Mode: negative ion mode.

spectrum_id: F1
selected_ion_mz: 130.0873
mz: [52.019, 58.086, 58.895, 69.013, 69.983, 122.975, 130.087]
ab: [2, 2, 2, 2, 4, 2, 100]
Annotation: Best ion formula, uncertain: C6H12NO2-.

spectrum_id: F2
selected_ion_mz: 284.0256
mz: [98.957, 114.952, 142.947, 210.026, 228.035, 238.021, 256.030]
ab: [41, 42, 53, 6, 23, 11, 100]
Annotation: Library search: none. No confident formula. Neutral losses: CO to 256.030, CH2O2 to 238.021.

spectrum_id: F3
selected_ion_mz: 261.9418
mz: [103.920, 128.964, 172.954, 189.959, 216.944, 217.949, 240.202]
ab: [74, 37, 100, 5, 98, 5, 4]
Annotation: Reads as inorganic or metal-containing ion. Estimated probability 0.80.

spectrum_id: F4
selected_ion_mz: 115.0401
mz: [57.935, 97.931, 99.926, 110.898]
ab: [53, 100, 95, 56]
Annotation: Composition C5H7O3-; not identified further.

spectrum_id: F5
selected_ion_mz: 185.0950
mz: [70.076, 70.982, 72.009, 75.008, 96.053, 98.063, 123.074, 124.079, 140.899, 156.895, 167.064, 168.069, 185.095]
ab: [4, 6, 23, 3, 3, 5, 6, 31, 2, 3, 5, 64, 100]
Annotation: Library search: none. No confident formula. Neutral losses: NH3 to 168.069.

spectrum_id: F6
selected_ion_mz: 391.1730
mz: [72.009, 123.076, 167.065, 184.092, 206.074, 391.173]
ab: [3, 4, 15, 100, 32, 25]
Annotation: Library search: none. Tentative formulas, best first: C20H28ClN4S- 0.17.

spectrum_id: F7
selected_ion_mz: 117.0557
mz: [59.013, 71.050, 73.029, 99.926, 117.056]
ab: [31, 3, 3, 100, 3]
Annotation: Composition C5H9O3-; not identified further.

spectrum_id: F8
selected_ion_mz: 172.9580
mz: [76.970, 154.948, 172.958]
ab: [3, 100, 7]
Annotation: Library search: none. Tentative formulas, best first: C5H2ClN2OS- 0.65. The first would be C5H3ClN2OS as [M-H]-. Neutral losses: H2O to 154.948.

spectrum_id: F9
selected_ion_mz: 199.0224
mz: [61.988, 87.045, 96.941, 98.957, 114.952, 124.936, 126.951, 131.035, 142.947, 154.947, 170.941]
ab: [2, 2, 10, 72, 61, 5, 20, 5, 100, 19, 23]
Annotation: Reads as inorganic or metal-containing ion. Estimated probability 0.80.

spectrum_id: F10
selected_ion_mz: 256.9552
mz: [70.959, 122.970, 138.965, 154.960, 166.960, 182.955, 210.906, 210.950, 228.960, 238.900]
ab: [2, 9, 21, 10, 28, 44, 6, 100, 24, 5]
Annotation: Reads as inorganic or metal-containing ion. Estimated probability 0.80.

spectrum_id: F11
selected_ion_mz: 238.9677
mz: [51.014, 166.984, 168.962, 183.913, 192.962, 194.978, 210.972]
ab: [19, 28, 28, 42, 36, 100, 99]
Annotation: Reads as inorganic or metal-containing ion. Estimated probability 0.80.

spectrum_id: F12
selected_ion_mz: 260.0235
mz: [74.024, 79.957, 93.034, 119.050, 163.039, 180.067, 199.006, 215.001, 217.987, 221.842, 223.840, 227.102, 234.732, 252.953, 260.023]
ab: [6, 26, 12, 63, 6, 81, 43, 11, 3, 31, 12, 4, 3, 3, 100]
ann: ["C2H4NO2- glycinate", null, "C6H5O- loss of C3H5NO5S", "C8H7O- loss of CH3NO5S", "C9H7O3- loss of H3NO3S", "C9H10NO3- from *Oc1ccc(CC(N)C(=O)O)cc1", "C8H7O4S- loss of CH3NO2", "C8H7O5S- loss of CH3NO", null, null, null, null, null, null, "C9H10NO6S- precursor"]
Annotation: Likely tyrosine O-sulfate, NC(Cc1ccc(OS(=O)(=O)O)cc1)C(=O)O (C9H11NO6S, [M-H]-). Class: Carboxylic acids and derivatives. Estimated probability 0.76.
Ranked candidates for C9H11NO6S [M-H]-: tyrosine O-sulfate, NC(Cc1ccc(OS(=O)(=O)O)cc1)C(=O)O, p=0.76; other, p=0.24

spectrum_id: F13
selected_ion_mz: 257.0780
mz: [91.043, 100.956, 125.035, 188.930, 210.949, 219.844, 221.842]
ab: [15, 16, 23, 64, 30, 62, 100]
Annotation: Best ion formula, uncertain: C10H13N2O6-. This spectrum alone may not be enough to confirm it. Some main peaks are unassigned, so the spectrum may be mixed.

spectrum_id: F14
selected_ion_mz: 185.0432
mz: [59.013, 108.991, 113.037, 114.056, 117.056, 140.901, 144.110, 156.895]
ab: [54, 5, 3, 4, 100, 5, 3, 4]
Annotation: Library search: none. No confident formula.

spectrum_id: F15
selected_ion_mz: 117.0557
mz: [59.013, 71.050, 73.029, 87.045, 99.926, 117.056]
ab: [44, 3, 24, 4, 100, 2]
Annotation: Composition C5H9O3-; not identified further.
